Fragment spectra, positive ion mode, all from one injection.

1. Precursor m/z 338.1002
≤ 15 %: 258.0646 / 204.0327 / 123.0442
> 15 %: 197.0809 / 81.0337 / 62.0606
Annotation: Likely formula C12H20NO8P ([M+H]+, ion C12H21NO8P+). It comes off at 0.4 min.
Possible structures for C12H20NO8P [M+H]+ (probability): NCCOP(=O)(O)OCC(O)COC(=O)CCc1ccco1 (in silico), p=0.10 | NCCOP(=O)(O)OCC(CO)OC(=O)CCc1ccco1 (in silico), p=0.06 | something else, p=0.84
Peak assignments: 258.0646: C11H15O5P+• | 197.0809: C10H13O4+ | 123.0442: C7H7O2+ | 81.0337: C5H5O+ | 62.0606: C2H8NO+

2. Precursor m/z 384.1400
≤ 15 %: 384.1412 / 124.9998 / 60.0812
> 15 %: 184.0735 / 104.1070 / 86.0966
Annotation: Tentatively the lipid LPC 6:2;O2 (C14H26NO9P, [M+H]+). It comes off at 0.4 min.
Peak assignments: 384.1412: precursor | 184.0735: C5H15NO4P+ | 124.9998: C2H6O4P+ | 104.1070: C5H14NO+ | 86.0966: C5H12N+ | 60.0812: C3H10N+

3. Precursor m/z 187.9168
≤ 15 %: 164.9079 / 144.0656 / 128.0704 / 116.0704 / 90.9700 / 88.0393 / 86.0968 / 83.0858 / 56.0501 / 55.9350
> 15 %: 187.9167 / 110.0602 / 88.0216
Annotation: Likely inorganic or metal-containing ion. This scan alone may not settle the call. It comes off at 0.5 min.

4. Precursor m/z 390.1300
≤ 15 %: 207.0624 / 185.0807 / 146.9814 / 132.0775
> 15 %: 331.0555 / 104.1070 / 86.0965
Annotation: Tentative formulas, best first: C18H20N3O7+ (70% of fragment height). The first would be C18H19N3O7 as [M+H]+. If C18H20N3O7+: peaks explained: 331.0555 C15H11N2O7+, 207.0624 C6H11N2O6+, 185.0807 C9H13O4+, 132.0775 C4H10N3O2+, 86.0965 C5H12N+. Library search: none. It comes off at 0.5 min.

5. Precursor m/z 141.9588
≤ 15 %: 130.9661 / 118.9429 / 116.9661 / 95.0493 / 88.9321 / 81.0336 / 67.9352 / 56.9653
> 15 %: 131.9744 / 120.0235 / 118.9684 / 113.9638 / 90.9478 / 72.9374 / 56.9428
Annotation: Likely inorganic or metal-containing ion. It comes off at 0.5 min.

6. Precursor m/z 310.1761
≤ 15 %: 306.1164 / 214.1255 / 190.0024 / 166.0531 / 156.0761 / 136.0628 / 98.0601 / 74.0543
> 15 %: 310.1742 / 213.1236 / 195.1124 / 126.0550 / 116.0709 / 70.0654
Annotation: [M+H]+ of C15H23N3O4; probably Pro-Pro-Pro, O=C(O)C1CCCN1C(=O)C1CCCN1C(=O)C1CCCN1 or a near isomer. Likely class: Polypeptides. It comes off at 0.4 min.
Possible structures for C15H23N3O4 [M+H]+ (probability): Pro-Pro-Pro, O=C(O)C1CCCN1C(=O)C1CCCN1C(=O)C1CCCN1, p=0.78 | something else, p=0.22
Peak assignments: 310.1742: precursor | 213.1236: C10H17N2O3+ (C5H7NO lost) | 195.1124: C10H15N2O2+ | 156.0761: C6H10N3O2+ | 126.0550: C6H8NO2+ | 116.0709: C5H10NO2+ | 98.0601: C5H8NO+ | 70.0654: C4H8N+

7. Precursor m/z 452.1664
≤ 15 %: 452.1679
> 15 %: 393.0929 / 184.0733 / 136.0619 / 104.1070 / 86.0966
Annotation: Losses from the precursor: C3H9N to 393.0929. By mass alone: 136.0619 C5H6N5+, 104.1070 C5H14NO+, 86.0966 C5H12N+. Commonly read as 136.0619 (protonated adenine), 104.1070 (choline), though other structures fit. Formula: undetermined. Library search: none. It comes off at 0.5 min.

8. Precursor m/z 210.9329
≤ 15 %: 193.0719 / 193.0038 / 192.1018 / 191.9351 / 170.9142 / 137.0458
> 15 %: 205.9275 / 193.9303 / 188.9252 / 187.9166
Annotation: Likely inorganic or metal-containing ion. It comes off at 0.5 min.

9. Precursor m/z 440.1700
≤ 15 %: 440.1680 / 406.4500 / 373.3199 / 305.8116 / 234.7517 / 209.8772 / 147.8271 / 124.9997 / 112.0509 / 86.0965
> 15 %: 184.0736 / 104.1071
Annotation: By mass alone: 112.0509 C4H6N3O+, 104.1071 C5H14NO+, 86.0965 C5H12N+. Commonly read as 104.1071 (choline), though other structures fit. Formula: undetermined. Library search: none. It comes off at 0.4 min.

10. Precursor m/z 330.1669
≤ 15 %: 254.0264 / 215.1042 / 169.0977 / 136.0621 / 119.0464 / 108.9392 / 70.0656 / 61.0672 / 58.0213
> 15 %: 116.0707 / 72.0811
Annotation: [M+H]+ of C14H23N3O6; probably Val-Asp-Pro, CC(C)C(N)C(=O)NC(CC(=O)O)C(=O)N1CCCC1C(=O)O or a near isomer. Likely class: Carboxylic acids and derivatives. It comes off at 0.5 min.
Possible structures for C14H23N3O6 [M+H]+ (probability): Val-Asp-Pro, CC(C)C(N)C(=O)NC(CC(=O)O)C(=O)N1CCCC1C(=O)O, p=0.74 | something else, p=0.26
Peak assignments: 169.0977: C8H13N2O2+ | 116.0707: C5H10NO2+ | 72.0811: C4H10N+ | 70.0656: C4H8N+

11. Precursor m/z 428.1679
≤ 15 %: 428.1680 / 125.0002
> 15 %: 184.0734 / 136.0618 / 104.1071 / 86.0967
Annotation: Likely formula C16H30NO10P ([M+H]+, ion C16H31NO10P+). Likely class: Glycerophospholipids. It comes off at 0.5 min.
Possible structures for C16H30NO10P [M+H]+ (probability): CC(=O)OC(COC(=O)CCCCC(=O)O)COP(=O)([O-])OCC[N+](C)(C)C (in silico), p=0.05 | CC(=O)OCC(COP(=O)([O-])OCC[N+](C)(C)C)OC(=O)CCCCC(=O)O (in silico), p=0.04 | C[N+](C)(C)CCOP(=O)([O-])OCC(OC(=O)CCCCCCC(=O)O)C(=O)O (in silico), p=0.03 | something else, p=0.88
Peak assignments: 428.1680: precursor | 184.0734: C5H15NO4P+ | 125.0002: C2H6O4P+ | 104.1071: C5H14NO+ | 86.0967: C5H12N+

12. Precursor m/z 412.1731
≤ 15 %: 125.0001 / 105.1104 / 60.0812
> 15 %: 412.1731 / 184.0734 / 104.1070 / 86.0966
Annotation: Tentatively the lipid LPC 8:2;O2 (C16H30NO9P, [M+H]+). It comes off at 0.5 min.
Peak assignments: 412.1731: precursor | 184.0734: C5H15NO4P+ | 125.0001: C2H6O4P+ | 104.1070: C5H14NO+ | 86.0966: C5H12N+ | 60.0812: C3H10N+

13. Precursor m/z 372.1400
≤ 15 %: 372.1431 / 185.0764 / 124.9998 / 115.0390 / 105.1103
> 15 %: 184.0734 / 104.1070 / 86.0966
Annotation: Likely formula C13H26NO9P ([M+H]+, ion C13H27NO9P+). Likely class: Glycerophospholipids. It comes off at 0.4 min.
Peak assignments: 372.1431: precursor | 184.0734: C5H15NO4P+ | 124.9998: C2H6O4P+ | 115.0390: C5H7O3+ | 104.1070: C5H14NO+ | 86.0966: C5H12N+

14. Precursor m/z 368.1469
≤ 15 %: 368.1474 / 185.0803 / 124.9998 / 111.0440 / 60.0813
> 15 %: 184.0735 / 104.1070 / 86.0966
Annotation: Best ion formula, uncertain: C14H27NO8P+. Another ion of the same compound would help confirm this. It comes off at 0.4 min.
Peak assignments: 368.1474: precursor | 185.0803: C9H13O4+ | 184.0735: C5H15NO4P+ | 124.9998: C2H6O4P+ | 111.0440: C6H7O2+ | 104.1070: C5H14NO+ | 86.0966: C5H12N+ | 60.0813: C3H10N+

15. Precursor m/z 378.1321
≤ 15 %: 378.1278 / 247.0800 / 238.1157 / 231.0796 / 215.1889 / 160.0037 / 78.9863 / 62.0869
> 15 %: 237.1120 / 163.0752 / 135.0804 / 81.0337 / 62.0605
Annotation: By mass alone: 135.0804 C9H11O+, 81.0337 C5H5O+, 62.0605 C2H8NO+. Tentative formulas, best first: C14H24N3O7S+ (86% of fragment height). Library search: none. It comes off at 0.5 min.

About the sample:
Species: Mus musculus
Mass spectrometer: Q Exactive
Preparation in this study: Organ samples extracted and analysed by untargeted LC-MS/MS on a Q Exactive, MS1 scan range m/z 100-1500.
Run details: sex: female; material: heart
Study: ABX 3D Mouse Plates 22-28
